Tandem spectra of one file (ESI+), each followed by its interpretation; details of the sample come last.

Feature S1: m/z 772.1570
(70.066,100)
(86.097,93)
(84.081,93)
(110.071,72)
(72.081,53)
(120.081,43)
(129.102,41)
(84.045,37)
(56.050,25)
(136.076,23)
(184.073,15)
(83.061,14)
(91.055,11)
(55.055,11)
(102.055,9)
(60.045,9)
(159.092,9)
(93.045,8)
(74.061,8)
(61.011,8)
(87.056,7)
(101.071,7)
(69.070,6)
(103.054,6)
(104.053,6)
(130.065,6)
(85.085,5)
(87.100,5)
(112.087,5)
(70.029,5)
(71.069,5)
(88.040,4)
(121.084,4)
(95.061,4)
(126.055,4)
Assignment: By mass alone: 159.092 C10H11N2+, 130.065 C9H8N+, 120.081 C8H10N+, 110.071 C5H8N3+, 103.054 C8H7+, 102.055 C4H8NO2+, 101.071 C4H9N2O+, 93.045 C5H5N2+, 91.055 C7H7+, 87.056 C3H7N2O+, 86.097 C5H12N+, 84.081 C5H10N+, 84.045 C4H6NO+, 83.061 C4H7N2+, 74.061 C3H8NO+, 72.081 C4H10N+, 70.066 C4H8N+, 69.070 C5H9+, 60.045 C2H6NO+, 56.050 C3H6N+, 55.055 C4H7+. No confident formula. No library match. Elutes at 5.8 min.

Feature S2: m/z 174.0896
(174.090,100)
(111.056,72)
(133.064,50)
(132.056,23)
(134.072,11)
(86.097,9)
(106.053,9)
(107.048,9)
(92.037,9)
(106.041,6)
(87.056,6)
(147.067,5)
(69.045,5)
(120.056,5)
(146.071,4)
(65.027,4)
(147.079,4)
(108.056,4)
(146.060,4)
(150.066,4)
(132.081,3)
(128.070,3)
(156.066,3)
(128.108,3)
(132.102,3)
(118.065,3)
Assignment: By mass alone: 146.071 C8H8N3+, 134.072 C7H8N3+, 132.056 C7H6N3+, 120.056 C6H6N3+, 108.056 C5H6N3+, 87.056 C3H7N2O+, 86.097 C5H12N+, 69.045 C3H5N2+. No confident formula. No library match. Elutes at 5.3 min.

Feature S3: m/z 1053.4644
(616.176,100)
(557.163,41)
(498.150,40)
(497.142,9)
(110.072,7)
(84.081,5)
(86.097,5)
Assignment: By mass alone: 110.072 C5H8N3+, 86.097 C5H12N+, 84.081 C5H10N+. No confident formula. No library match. Elutes at 3.0 min.

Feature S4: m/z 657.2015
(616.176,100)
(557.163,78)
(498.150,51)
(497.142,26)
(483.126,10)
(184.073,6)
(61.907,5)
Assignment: Tentative formulas, best first: C23H38N4O16P+, score 0.89. The first would be C23H37N4O16P as [M+H]+. Assuming C23H38N4O16P+: fragments: 616.176 C21H35N3O16P+, 498.150 C17H29N3O12P+, 184.073 C5H15NO4P+. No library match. Elutes at 3.3 min.

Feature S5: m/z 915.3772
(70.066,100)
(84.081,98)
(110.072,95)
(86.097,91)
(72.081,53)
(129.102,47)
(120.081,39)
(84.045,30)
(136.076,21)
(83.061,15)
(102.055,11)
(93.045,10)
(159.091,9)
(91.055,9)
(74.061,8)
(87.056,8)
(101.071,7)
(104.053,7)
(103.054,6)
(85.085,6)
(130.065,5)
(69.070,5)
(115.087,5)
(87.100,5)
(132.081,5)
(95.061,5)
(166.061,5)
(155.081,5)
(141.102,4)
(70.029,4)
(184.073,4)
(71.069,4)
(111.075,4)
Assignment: By mass alone: 159.091 C10H11N2+, 132.081 C9H10N+, 130.065 C9H8N+, 120.081 C8H10N+, 115.087 C5H11N2O+, 110.072 C5H8N3+, 103.054 C8H7+, 102.055 C4H8NO2+, 101.071 C4H9N2O+, 95.061 C5H7N2+, 93.045 C5H5N2+, 91.055 C7H7+, 87.056 C3H7N2O+, 86.097 C5H12N+, 84.081 C5H10N+, 84.045 C4H6NO+, 83.061 C4H7N2+, 74.061 C3H8NO+, 72.081 C4H10N+, 70.066 C4H8N+, 69.070 C5H9+. No confident formula. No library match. Elutes at 5.8 min.

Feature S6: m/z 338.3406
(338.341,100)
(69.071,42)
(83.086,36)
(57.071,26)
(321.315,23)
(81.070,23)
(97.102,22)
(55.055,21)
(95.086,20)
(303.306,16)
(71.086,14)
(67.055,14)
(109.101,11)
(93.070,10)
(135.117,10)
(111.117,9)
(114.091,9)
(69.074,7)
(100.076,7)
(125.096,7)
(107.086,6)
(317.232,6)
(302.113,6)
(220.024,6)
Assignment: C22H44NO+; most likely C22H43NO as [M+H]+. No structure assigned. Likely class: Fatty Acyls. A better scan would help confirm this. Elutes at 5.5 min.
Fragment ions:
- 55.055: C4H7+
- 57.071: C4H9+
- 67.055: C5H7+
- 69.071: C5H9+
- 71.086: C5H11+
- 81.070: C6H9+
- 83.086: C6H11+
- 93.070: C7H9+
- 95.086: C7H11+
- 97.102: C7H13+
- 100.076: C5H10NO+
- 107.086: C8H11+
- 109.101: C8H13+
- 111.117: C8H15+
- 114.091: C6H12NO+
- 125.096: C8H13O+
- 135.117: C10H15+
- 303.306: C22H39+ loss of H2O + NH3
- 321.315: C22H41O+ loss of NH3
- 338.341: precursor

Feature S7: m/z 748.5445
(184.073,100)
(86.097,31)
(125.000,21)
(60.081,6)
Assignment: Probably PC 32:1;O, C40H78NO9P, as [M+H]+. Elutes at 3.4 min.
Fragment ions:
- 60.081: C3H10N+
- 86.097: C5H12N+
- 125.000: C2H6O4P+
- 184.073: C5H15NO4P+

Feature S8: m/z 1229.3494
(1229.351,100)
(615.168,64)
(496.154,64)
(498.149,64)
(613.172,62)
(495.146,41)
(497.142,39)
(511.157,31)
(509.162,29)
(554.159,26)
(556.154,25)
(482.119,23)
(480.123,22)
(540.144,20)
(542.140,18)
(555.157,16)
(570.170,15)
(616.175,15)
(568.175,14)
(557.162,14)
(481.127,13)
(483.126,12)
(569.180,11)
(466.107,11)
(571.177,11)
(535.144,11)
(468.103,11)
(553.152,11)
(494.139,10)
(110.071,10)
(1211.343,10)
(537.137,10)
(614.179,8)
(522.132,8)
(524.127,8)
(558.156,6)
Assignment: Losses from the precursor: H2O to 1211.343. By mass alone: 110.071 C5H8N3+. No confident formula. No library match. Elutes at 2.8 min.

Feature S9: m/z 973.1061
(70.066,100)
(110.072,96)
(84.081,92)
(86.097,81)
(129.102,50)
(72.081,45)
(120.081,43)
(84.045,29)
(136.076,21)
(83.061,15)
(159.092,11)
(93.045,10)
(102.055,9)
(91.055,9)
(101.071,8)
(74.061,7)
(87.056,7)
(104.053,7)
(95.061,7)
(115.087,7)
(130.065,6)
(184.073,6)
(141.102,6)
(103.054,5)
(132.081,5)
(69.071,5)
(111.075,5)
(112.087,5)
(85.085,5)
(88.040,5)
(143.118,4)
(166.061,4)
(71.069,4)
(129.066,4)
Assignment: By mass alone: 159.092 C10H11N2+, 132.081 C9H10N+, 130.065 C9H8N+, 120.081 C8H10N+, 115.087 C5H11N2O+, 110.072 C5H8N3+, 103.054 C8H7+, 102.055 C4H8NO2+, 101.071 C4H9N2O+, 95.061 C5H7N2+, 93.045 C5H5N2+, 91.055 C7H7+, 87.056 C3H7N2O+, 86.097 C5H12N+, 84.081 C5H10N+, 84.045 C4H6NO+, 83.061 C4H7N2+, 74.061 C3H8NO+, 72.081 C4H10N+, 70.066 C4H8N+, 69.071 C5H9+. No confident formula. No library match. Elutes at 5.8 min.

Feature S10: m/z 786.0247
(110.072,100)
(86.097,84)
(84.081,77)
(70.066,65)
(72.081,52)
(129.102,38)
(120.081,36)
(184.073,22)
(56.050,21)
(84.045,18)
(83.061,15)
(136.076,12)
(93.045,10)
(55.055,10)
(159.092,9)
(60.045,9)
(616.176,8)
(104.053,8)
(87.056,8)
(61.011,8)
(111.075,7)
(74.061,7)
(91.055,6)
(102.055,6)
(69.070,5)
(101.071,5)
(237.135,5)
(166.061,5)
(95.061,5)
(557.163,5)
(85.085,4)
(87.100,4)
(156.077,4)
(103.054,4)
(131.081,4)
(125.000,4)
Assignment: By mass alone: 159.092 C10H11N2+, 120.081 C8H10N+, 110.072 C5H8N3+, 102.055 C4H8NO2+, 101.071 C4H9N2O+, 93.045 C5H5N2+, 91.055 C7H7+, 87.056 C3H7N2O+, 86.097 C5H12N+, 84.081 C5H10N+, 84.045 C4H6NO+, 83.061 C4H7N2+, 74.061 C3H8NO+, 72.081 C4H10N+, 70.066 C4H8N+, 69.070 C5H9+, 60.045 C2H6NO+, 56.050 C3H6N+, 55.055 C4H7+. No confident formula. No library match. Elutes at 2.8 min.

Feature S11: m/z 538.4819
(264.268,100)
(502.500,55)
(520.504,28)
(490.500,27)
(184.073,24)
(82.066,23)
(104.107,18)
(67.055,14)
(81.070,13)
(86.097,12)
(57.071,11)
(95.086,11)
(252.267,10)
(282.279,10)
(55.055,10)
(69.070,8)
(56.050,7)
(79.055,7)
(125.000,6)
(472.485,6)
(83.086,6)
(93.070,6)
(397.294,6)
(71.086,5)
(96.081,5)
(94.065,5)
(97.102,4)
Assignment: Composition C33H64NO4+; not identified further. A better scan would help confirm this. Elutes at 3.4 min.
Fragment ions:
- 55.055: C4H7+
- 56.050: C3H6N+
- 57.071: C4H9+
- 67.055: C5H7+
- 69.070: C5H9+
- 71.086: C5H11+
- 79.055: C6H7+
- 81.070: C6H9+
- 82.066: C5H8N+
- 83.086: C6H11+
- 86.097: C5H12N+
- 93.070: C7H9+
- 94.065: C6H8N+
- 95.086: C7H11+
- 96.081: C6H10N+
- 97.102: C7H13+
- 104.107: C5H14NO+
- 184.073: C9H12O4+•
- 264.268: C18H34N+
- 282.279: C18H36NO+

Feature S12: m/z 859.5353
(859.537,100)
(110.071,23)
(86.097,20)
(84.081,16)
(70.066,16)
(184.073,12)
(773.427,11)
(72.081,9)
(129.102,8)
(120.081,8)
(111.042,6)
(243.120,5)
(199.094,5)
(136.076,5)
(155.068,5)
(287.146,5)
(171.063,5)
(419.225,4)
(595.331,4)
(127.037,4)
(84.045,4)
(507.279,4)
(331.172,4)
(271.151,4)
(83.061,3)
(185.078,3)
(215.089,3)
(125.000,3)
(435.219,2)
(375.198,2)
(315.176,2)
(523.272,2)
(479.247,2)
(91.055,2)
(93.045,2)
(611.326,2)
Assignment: By mass alone: 120.081 C8H10N+, 110.071 C5H8N3+, 93.045 C5H5N2+, 91.055 C7H7+, 86.097 C5H12N+, 84.081 C5H10N+, 84.045 C4H6NO+, 83.061 C4H7N2+, 72.081 C4H10N+, 70.066 C4H8N+. No confident formula. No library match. Elutes at 3.0 min.

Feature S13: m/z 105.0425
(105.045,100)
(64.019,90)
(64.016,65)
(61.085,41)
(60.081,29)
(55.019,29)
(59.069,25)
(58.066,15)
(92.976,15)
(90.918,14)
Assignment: No confident formula. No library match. Elutes at 5.5 min.

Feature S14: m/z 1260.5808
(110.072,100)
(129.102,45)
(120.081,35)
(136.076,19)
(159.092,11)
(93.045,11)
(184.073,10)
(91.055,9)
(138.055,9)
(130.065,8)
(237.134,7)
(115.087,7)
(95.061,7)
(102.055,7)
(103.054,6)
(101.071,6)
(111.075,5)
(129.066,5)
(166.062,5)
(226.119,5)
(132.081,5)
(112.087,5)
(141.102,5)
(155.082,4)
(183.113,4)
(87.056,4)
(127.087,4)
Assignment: By mass alone: 159.092 C10H11N2+, 138.055 C7H8NO2+, 130.065 C9H8N+, 129.066 C5H9N2O2+, 120.081 C8H10N+, 115.087 C5H11N2O+, 110.072 C5H8N3+, 103.054 C8H7+, 102.055 C4H8NO2+, 101.071 C4H9N2O+, 95.061 C5H7N2+, 93.045 C5H5N2+, 91.055 C7H7+. No confident formula. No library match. Elutes at 5.8 min.

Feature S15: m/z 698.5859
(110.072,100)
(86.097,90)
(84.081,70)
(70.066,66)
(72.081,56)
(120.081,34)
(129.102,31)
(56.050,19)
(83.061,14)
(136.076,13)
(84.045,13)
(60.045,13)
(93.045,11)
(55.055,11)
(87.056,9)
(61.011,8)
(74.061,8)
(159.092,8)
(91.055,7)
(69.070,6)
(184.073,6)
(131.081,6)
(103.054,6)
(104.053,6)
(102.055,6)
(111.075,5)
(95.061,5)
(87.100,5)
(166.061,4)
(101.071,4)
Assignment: By mass alone: 159.092 C10H11N2+, 131.081 C5H11N2O2+, 120.081 C8H10N+, 110.072 C5H8N3+, 103.054 C8H7+, 102.055 C4H8NO2+, 95.061 C5H7N2+, 93.045 C5H5N2+, 91.055 C7H7+, 87.056 C3H7N2O+, 86.097 C5H12N+, 84.081 C5H10N+, 84.045 C4H6NO+, 83.061 C4H7N2+, 74.061 C3H8NO+, 72.081 C4H10N+, 70.066 C4H8N+, 69.070 C5H9+, 60.045 C2H6NO+, 56.050 C3H6N+, 55.055 C4H7+. No confident formula. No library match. Elutes at 5.7 min.

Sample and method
Source: Golden Syrian hamster
Instrument: Q Exactive Plus
Material: spleen
Method: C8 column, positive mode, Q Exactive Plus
Treatment: antibiotics
Health: infected with Leishmania donovani
Project: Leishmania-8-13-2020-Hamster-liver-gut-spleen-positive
